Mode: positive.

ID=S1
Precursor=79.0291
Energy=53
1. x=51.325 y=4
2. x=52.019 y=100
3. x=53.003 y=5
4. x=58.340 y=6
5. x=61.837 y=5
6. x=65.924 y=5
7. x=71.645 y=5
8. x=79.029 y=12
C4H3N2+; most likely C4H2N2 as [M+H]+. No structure assigned. RT 27.3 min.
Structure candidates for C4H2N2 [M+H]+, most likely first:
  fumaronitrile, N#CC=CC#N: 12%
  2,6-diazabicyclo[2.2.0]hexa-1(6),2,4-triene, c1nc2ncc1-2: 3%
  other: 85%
Annotated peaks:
  79.029: C4H3N2+ (precursor)
  52.019: C3H2N+ (loss of HCN)

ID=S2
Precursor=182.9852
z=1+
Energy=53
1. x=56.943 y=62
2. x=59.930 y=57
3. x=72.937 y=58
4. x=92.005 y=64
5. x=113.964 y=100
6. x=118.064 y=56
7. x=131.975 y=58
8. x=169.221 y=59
Reads as inorganic or metal-containing ion. RT 27.6 min.

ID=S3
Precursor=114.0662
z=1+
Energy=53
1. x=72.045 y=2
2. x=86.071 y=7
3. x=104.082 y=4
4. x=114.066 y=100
Likely Creatinine, CN1CC(=O)NC1=N (C4H7N3O, [M+H]+). RT 27.6 min.
Structure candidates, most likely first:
  Creatinine, CN1CC(=O)NC1=N as [M+H]+: 71%
  Creatine, CN(CC(=O)O)C(=N)N as [M+H-H2O]+: 5%
  other: 24%
Annotated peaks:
  114.066: C4H8N3O+ (precursor)
  86.071: C3H8N3+ (loss of CO)
  72.045: C3H6NO+ (loss of CH2N2)

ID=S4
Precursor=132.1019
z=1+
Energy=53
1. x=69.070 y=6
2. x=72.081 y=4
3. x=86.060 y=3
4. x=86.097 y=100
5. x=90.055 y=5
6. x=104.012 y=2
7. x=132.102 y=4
Tentatively Leucine, CC(C)CC(N)C(=O)O or a related isomer (C6H13NO2, [M+H]+). Class: Carboxylic acids and derivatives. RT 27.6 min.
Structure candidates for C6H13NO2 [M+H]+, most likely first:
  Leucine, CC(C)CC(N)C(=O)O: 54%
  Isoleucine, CCC(C)C(N)C(=O)O: 6%
  other: 40%
Annotated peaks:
  132.102: C6H14NO2+ (precursor)
  90.055: C3H8NO2+ (loss of C3H6)
  86.097: C5H12N+ (loss of CH2O2)
  72.081: C4H10N+ (loss of C2H4O2)
  69.070: C5H9+ (loss of CH5NO2)

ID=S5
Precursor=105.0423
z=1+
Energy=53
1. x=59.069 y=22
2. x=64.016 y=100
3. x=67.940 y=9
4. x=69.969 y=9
Ion formula probably C4H6N2Na+. This scan alone may not settle the call. RT 27.5 min.
Annotated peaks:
  64.016: C2H3NNa+ (loss of C2H3N)

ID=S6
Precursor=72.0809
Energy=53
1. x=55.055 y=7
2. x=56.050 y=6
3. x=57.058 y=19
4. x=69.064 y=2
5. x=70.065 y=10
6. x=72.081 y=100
Composition C4H10N+; not identified further. May be an in-source fragment. RT 27.4 min.
Annotated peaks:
  72.081: C4H10N+ (precursor)
  56.050: C3H6N+ (loss of CH4)
  55.055: C4H7+ (loss of NH3)

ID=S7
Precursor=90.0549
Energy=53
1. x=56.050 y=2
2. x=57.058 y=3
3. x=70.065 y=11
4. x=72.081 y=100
Composition C3H8NO2+; not identified further. Some main peaks are unassigned, so the spectrum may be mixed. The spectrum may be mixed. RT 27.4 min.

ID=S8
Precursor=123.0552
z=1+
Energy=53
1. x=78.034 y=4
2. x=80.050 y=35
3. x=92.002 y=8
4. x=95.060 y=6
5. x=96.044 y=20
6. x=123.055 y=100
Likely Nicotinamide, NC(=O)c1cccnc1 (C6H6N2O, [M+H]+). Class: Pyridines and derivatives. RT 27.4 min.
Structure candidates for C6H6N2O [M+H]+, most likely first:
  Nicotinamide, NC(=O)c1cccnc1: 89%
  Isonicotinamide, NC(=O)c1ccncc1: 4%
  other: 7%
Annotated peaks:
  123.055: C6H7N2O+ (precursor)
  96.044: C5H6NO+ (loss of HCN)
  95.060: C5H7N2+ (loss of CO)
  80.050: C5H6N+ (loss of HNCO)
  78.034: C5H4N+ (loss of CH3NO)

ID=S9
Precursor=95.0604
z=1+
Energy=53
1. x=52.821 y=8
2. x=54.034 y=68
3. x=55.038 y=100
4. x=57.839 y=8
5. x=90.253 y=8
Composition C5H7N2+; not identified further. May be an in-source fragment. Some main peaks are unassigned, so the spectrum may be mixed. RT 27.5 min.

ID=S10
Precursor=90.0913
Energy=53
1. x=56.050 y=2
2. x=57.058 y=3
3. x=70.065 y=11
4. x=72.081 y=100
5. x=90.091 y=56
Likely Dimethylethanolamine, CN(C)CCO (C4H11NO, [M+H]+). Class: Organonitrogen compounds. RT 27.6 min.
Structure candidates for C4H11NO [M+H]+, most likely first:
  Dimethylethanolamine, CN(C)CCO: 77%
  other: 23%
Annotated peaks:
  90.091: C4H12NO+ (precursor)
  72.081: C4H10N+ (loss of H2O)

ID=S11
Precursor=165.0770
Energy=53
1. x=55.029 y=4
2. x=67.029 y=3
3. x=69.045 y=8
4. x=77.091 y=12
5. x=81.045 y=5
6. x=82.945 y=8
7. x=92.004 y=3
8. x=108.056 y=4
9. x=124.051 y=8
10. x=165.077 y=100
Composition C7H9N4O+; not identified further. RT 27.4 min.
Annotated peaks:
  165.077: C7H9N4O+ (precursor)
  124.051: C5H6N3O+ (loss of C2H3N)
  108.056: C5H6N3+ (loss of C2H3NO)
  81.045: C4H5N2+ (loss of C3H4N2O)
  69.045: C3H5N2+ (loss of C4H4N2O)
  67.029: C3H3N2+ (loss of C4H6N2O)
  55.029: C2H3N2+

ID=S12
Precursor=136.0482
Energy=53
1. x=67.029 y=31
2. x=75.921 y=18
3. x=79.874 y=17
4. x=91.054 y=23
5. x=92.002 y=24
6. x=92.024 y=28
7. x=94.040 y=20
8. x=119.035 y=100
Composition C4H7N3NaO+; not identified further. Another ion of the same compound would help confirm this. The spectrum may be mixed. RT 27.6 min.

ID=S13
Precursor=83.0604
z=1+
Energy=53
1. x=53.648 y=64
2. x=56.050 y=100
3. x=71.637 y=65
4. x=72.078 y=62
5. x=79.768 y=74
C4H7N2+; most likely C4H6N2 as [M+H]+. No structure assigned. Some main peaks are unassigned, so the spectrum may be mixed. RT 27.6 min.

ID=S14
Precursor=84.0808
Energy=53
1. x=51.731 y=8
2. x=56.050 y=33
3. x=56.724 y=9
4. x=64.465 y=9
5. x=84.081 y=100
Composition C5H10N+; not identified further. This scan alone may not settle the call. The spectrum may be mixed. RT 27.6 min.
Structure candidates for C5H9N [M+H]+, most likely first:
  Pentanenitrile, CCCCC#N: 13%
  2-Methylbutyronitrile, CCC(C)C#N: 4%
  other: 83%
Annotated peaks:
  84.081: C5H10N+ (precursor)
  56.050: C3H6N+ (loss of C2H4)

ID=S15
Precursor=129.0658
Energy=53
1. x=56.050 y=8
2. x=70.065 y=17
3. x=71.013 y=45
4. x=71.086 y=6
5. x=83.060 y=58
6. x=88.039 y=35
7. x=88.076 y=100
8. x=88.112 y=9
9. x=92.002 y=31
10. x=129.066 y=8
Composition C5H9N2O2+; not identified further. Class: Carboxylic acids and derivatives. RT 27.4 min.
Annotated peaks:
  129.066: C5H9N2O2+ (precursor)
  88.039: C3H6NO2+ (loss of C2H3N)
  83.060: C4H7N2+ (loss of CH2O2)
  71.013: C3H3O2+ (loss of C2H6N2)
  70.065: C4H8N+ (loss of CHNO2)
  56.050: C3H6N+ (loss of C2H3NO2)

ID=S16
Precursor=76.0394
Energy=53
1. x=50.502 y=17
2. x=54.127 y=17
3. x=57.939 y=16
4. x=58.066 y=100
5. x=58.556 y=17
Ion formula probably C2H6NO2+. This scan alone may not settle the call. Some main peaks are unassigned, so the spectrum may be mixed. RT 27.6 min.

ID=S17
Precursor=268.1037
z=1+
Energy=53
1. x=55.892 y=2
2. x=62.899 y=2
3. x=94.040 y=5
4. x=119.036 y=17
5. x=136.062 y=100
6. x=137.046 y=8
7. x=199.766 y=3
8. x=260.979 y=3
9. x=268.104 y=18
Likely Adenosine, Nc1ncnc2c1ncn2C1OC(CO)C(O)C1O (C10H13N5O4, [M+H]+). Class: Purine nucleosides. RT 27.4 min.
Structure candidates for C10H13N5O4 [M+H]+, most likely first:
  Adenosine, Nc1ncnc2c1ncn2C1OC(CO)C(O)C1O: 84%
  other: 16%
Annotated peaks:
  268.104: C10H14N5O4+ (precursor)
  137.046: C5H5N4O+
  136.062: C5H6N5+ protonated adenine
  119.036: C5H3N4+
  94.040: C4H4N3+

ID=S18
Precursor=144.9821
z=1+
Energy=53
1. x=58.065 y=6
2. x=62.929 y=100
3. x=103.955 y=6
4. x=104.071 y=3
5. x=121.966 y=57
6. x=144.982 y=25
Reads as inorganic or metal-containing ion. RT 27.5 min.

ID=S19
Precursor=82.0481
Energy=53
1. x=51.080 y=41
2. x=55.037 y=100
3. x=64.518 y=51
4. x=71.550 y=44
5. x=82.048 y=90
Composition C4H5N2+; not identified further. The selected precursor is its M+1 isotope peak. RT 27.4 min.

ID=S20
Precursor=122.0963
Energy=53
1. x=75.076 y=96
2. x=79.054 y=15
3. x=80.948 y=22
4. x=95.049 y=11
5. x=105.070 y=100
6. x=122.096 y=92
Composition C8H12N+; not identified further. RT 27.5 min.

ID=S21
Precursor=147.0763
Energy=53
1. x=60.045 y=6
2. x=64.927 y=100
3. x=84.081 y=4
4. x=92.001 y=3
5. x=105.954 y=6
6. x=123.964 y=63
Composition C5H11N2O3+; not identified further. Some main peaks are unassigned, so the spectrum may be mixed. The spectrum may be mixed. RT 27.5 min.

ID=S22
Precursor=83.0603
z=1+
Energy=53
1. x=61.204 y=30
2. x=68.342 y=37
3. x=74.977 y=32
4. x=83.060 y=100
Composition C4H7N2+; not identified further. This scan alone may not settle the call. Some main peaks are unassigned, so the spectrum may be mixed. RT 27.6 min.

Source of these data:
Sample origin: Mus musculus
Mass spectrometer: Thermo Q Exactive Orbitrap
Study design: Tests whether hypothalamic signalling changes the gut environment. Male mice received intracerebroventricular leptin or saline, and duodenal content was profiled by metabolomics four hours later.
This injection: material: duodenum intestinal content; dose: 3 µg per mouse; time: 4 h after injection; treatment: intracerebroventricular leptin; treatment group: Leptin
Project: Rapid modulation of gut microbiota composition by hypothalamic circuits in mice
